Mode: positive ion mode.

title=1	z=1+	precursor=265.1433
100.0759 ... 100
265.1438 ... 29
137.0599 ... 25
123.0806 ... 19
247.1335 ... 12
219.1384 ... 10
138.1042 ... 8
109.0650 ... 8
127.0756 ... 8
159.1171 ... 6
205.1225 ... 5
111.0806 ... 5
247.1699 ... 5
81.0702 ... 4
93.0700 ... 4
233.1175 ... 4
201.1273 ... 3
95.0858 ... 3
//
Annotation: Ion formula C15H21O4+; adduct and structure open. Some main peaks are unassigned, so the spectrum may be mixed. Observed at 8.7 min.

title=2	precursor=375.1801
375.1788 ... 100 = precursor
357.2069 ... 25
357.1718 ... 24
311.2002 ... 20
329.1743 ... 18 = C20H25O4+ (loss of CH2O2)
269.1536 ... 17 = C18H21O2+
339.1960 ... 17
311.1632 ... 15
145.1016 ... 14 = C11H13+
157.1015 ... 14 = C12H13+
109.0654 ... 13 = C7H9O+
315.1586 ... 13 = C19H23O4+ (loss of C2H4O2)
107.0857 ... 13 = C8H11+
119.0859 ... 12 = C9H11+
161.0961 ... 12 = C11H13O+
95.0494 ... 12 = C6H7O+
173.0967 ... 12 = C12H13O+
109.1014 ... 12 = C8H13+
//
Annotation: Ion formula C21H27O6+; adduct and structure open. Observed at 8.2 min.

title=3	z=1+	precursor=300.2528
209.1176 ... 100
109.1013 ... 67 = C8H13+
237.1850 ... 53 = C15H25O2+ (loss of C2H9NO)
255.1950 ... 41 = C15H27O3+ (loss of C2H7N)
265.1805 ... 41
149.0961 ... 33 = C10H13O+
95.0856 ... 26 = C7H11+
121.1012 ... 26 = C9H13+
141.0544 ... 25 = C7H9O3+
191.1794 ... 24 = C14H23+
226.1799 ... 24 = C13H24NO2+ (loss of C4H10O)
93.0699 ... 23 = C7H9+
81.0701 ... 22 = C6H9+
107.0853 ... 21 = C8H11+
127.1117 ... 21 = C8H15O+
219.1756 ... 20 = C15H23O+ (loss of C2H11NO2)
282.1557 ... 20
218.1994 ... 20
//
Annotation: Ion formula C17H34NO3+; adduct and structure open. A better scan would help confirm this. Observed at 9.3 min.

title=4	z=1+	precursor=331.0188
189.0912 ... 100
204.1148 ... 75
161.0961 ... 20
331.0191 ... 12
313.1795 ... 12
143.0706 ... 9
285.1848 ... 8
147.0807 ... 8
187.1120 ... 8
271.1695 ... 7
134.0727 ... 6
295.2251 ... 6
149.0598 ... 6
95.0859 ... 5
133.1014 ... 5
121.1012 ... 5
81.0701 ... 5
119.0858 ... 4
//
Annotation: Fragments with one fitting formula: 95.0859 C7H11+. Formula: undetermined. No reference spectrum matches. Observed at 9.0 min.

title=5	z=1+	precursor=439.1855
150.0916 ... 100 = C9H12NO+
302.1024 ... 29 = C16H16NO5+
439.1816 ... 15
379.1686 ... 12
284.0912 ... 10 = C16H14NO4+
242.0821 ... 10 = C14H12NO3+
135.0805 ... 5 = C9H11O+
109.0648 ... 5 = C7H9O+
105.0701 ... 5 = C8H9+
107.0856 ... 5 = C8H11+
81.0702 ... 5 = C6H9+
421.1817 ... 5
157.1013 ... 4 = C12H13+
95.0857 ... 4 = C7H11+
95.0492 ... 4 = C6H7O+
230.0814 ... 4 = C13H12NO3+
109.1014 ... 4 = C8H13+
149.0965 ... 4
//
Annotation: Best ion formula, uncertain: C24H27N2O6+. Observed at 7.8 min.

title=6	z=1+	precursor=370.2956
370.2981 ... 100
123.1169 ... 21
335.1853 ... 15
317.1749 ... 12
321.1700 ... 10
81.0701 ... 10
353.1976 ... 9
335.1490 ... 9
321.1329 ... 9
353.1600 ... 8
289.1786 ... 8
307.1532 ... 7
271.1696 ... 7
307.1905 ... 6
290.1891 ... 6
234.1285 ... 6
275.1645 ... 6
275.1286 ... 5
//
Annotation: Fragments with one fitting formula: 123.1169 C9H15+, 81.0701 C6H9+. Formula: undetermined. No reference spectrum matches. Observed at 7.7 min.

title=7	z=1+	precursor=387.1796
371.1858 ... 100
325.1800 ... 57
119.0858 ... 48 = C9H11+
343.1909 ... 46
157.1015 ... 41 = C12H13+
107.0858 ... 41 = C8H11+
353.1750 ... 39
145.1012 ... 37 = C11H13+
109.0649 ... 34 = C7H9O+
95.0856 ... 34 = C7H11+
209.1325 ... 34 = C16H17+
93.0700 ... 34 = C7H9+
123.0805 ... 34 = C8H11O+
133.1011 ... 34 = C10H13+
171.1169 ... 34 = C13H15+
269.1537 ... 34 = C18H21O2+
161.0960 ... 33 = C11H13O+
297.1842 ... 33
//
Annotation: Best ion formula, uncertain: C20H28NaO6+. This ion alone may not settle the call. Observed at 8.1 min.

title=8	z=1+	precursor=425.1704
365.1501 ... 100 = C21H21N2O4+ (loss of C2H4O2)
323.1393 ... 71 = C19H19N2O3+
383.1604 ... 37 = C21H23N2O5+ (loss of C2H2O)
425.1679 ... 36 = precursor
407.1604 ... 30 = C23H23N2O5+ (loss of H2O)
311.1381 ... 14
305.1278 ... 13 = C19H17N2O2+
337.1548 ... 12 = C20H21N2O3+ (loss of C3H4O3)
243.1130 ... 12 = C14H15N2O2+
361.1566 ... 11
379.1662 ... 7 = C22H23N2O4+ (loss of CH2O2)
93.0701 ... 7 = C7H9+
381.1821 ... 6 = C22H25N2O4+ (loss of CO2)
107.0859 ... 6 = C8H11+
347.1423 ... 6
97.0651 ... 6 = C6H9O+
119.0857 ... 6 = C9H11+
135.0805 ... 5 = C9H11O+
//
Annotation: C23H25N2O6+; most likely C23H24N2O6 as [M+H]+. No structure assigned. Observed at 7.9 min.

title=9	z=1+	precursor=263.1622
263.1625 ... 100 = precursor
245.1534 ... 17
203.1069 ... 11
203.1435 ... 10 = C14H19O+ (loss of H5NaO2)
157.1013 ... 8 = C12H13+
189.0915 ... 8
161.0961 ... 8 = C11H13O+
245.1164 ... 8
217.1233 ... 7
217.1584 ... 7
159.1171 ... 7 = C12H15+
145.1016 ... 7 = C11H13+
149.0963 ... 7 = C10H13O+
175.1117 ... 6 = C12H15O+ (loss of C2H9NaO2)
107.0856 ... 6 = C8H11+
119.0856 ... 6 = C9H11+
231.1022 ... 6
109.0650 ... 6 = C7H9O+
//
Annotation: Ion formula C14H24NaO3+; adduct and structure open. This ion alone may not settle the call. Observed at 8.6 min.

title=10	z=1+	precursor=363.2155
363.2157 ... 100 = precursor
149.0236 ... 11 = C8H5O3+
345.2063 ... 9
275.1978 ... 7 = C16H28NaO2+ (loss of C3H4O3)
107.0857 ... 5 = C8H11+
121.1014 ... 5 = C9H13+
145.1012 ... 5 = C11H13+
133.1009 ... 5 = C10H13+
109.1015 ... 5 = C8H13+
135.0806 ... 5 = C9H11O+
101.0599 ... 5 = C5H9O2+
285.1852 ... 5 = C19H25O2+ (loss of H7NaO3)
159.1171 ... 5 = C12H15+
119.0857 ... 5 = C9H11+
95.0857 ... 5 = C7H11+
345.1696 ... 5
331.1874 ... 4 = C18H28NaO4+ (loss of CH4O)
81.0701 ... 4 = C6H9+
//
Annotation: C19H32NaO5+; most likely C19H32O5 as [M+Na]+. No structure assigned. This ion alone may not settle the call. Observed at 9.3 min.

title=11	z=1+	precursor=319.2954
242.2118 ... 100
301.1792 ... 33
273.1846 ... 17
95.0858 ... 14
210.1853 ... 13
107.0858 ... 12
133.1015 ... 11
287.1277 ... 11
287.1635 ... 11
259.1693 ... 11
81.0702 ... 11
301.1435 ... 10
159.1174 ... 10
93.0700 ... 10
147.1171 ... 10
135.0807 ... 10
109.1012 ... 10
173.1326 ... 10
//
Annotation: Fragments with one fitting formula: 109.1012 C8H13+, 107.0858 C8H11+, 95.0858 C7H11+, 93.0700 C7H9+, 81.0702 C6H9+. Formula: undetermined. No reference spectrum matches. Observed at 9.4 min.

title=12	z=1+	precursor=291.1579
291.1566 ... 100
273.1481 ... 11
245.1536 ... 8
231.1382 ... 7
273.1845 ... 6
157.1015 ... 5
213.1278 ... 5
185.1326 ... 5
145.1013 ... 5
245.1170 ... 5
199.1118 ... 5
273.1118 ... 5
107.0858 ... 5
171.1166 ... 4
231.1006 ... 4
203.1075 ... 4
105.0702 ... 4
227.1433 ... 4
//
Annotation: Precursor loses H2O to 273.1481, CH2O2 to 245.1536, C2H6O to 245.1170. Fragments with one fitting formula: 171.1166 C13H15+, 157.1015 C12H13+, 145.1013 C11H13+, 107.0858 C8H11+, 105.0702 C8H9+. Formula: undetermined. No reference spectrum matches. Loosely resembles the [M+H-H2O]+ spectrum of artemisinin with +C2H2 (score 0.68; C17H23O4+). Observed at 7.5 min.

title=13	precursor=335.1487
335.1473 ... 100 = precursor
317.1748 ... 75
271.1693 ... 47
243.1384 ... 42 = C16H19O2+ (loss of C2H4O4)
317.1383 ... 39 = C18H21O5+ (loss of H2O)
299.1638 ... 38
289.1431 ... 36 = C17H21O4+ (loss of CH2O2)
289.1798 ... 33
157.1015 ... 30 = C12H13+
257.1541 ... 29 = C17H21O2+ (loss of CH2O4)
171.1167 ... 29 = C13H15+
215.1080 ... 29
303.1590 ... 28
187.1120 ... 28 = C13H15O+
119.0857 ... 27 = C9H11+
229.1226 ... 27 = C15H17O2+
133.1014 ... 26 = C10H13+
107.0857 ... 25 = C8H11+
//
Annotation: C18H23O6+; most likely C18H22O6 as [M+H]+. No structure assigned. Observed at 7.5 min.

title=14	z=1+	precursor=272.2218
237.1492 ... 100
255.1588 ... 81
155.1067 ... 76 = C9H15O2+
219.1377 ... 65
223.1348 ... 51
95.0856 ... 49 = C7H11+
242.0817 ... 48
109.1014 ... 47 = C8H13+
205.1224 ... 35
137.0960 ... 31 = C9H13O+
99.0804 ... 31 = C6H11O+
177.1274 ... 30 = C12H17O+ (loss of C3H13NO2)
123.0803 ... 29 = C8H11O+
209.1541 ... 29 = C13H21O2+ (loss of C2H9NO)
97.0650 ... 26 = C6H9O+
93.0701 ... 25 = C7H9+
195.1378 ... 24 = C12H19O2+ (loss of C3H11NO)
191.1431 ... 23 = C13H19O+ (loss of C2H11NO2)
//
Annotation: C15H30NO3+; most likely C15H26O3 as [M+NH4]+. No structure assigned. Observed at 8.2 min.

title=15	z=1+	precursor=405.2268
405.2259 ... 100 = precursor
387.1743 ... 16
119.0856 ... 15 = C9H11+
387.2234 ... 14
369.2084 ... 13
109.0650 ... 12 = C7H9O+
157.1014 ... 12 = C12H13+
105.0701 ... 11 = C8H9+
121.1012 ... 11 = C9H13+
107.0856 ... 10 = C8H11+
93.0701 ... 10 = C7H9+
135.0806 ... 10 = C9H11O+
133.1013 ... 10 = C10H13+
359.2231 ... 10 = C22H31O4+ (loss of CH2O2)
341.2137 ... 10
97.0651 ... 9 = C6H9O+
161.0962 ... 9 = C11H13O+
373.1645 ... 9
//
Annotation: Best ion formula, uncertain: C23H33O6+. Observed at 8.8 min.

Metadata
Source given for the study: environmental samples
Mass spectrometer: Q-Exactive
Preparation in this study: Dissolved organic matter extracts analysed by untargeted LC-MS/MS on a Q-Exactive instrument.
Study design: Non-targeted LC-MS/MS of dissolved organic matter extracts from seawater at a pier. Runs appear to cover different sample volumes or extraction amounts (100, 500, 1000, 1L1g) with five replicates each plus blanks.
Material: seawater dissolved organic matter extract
Method: Q-Exactive LC-MS/MS
Dataset: DOM Scripps Pier - 02162016
Accession: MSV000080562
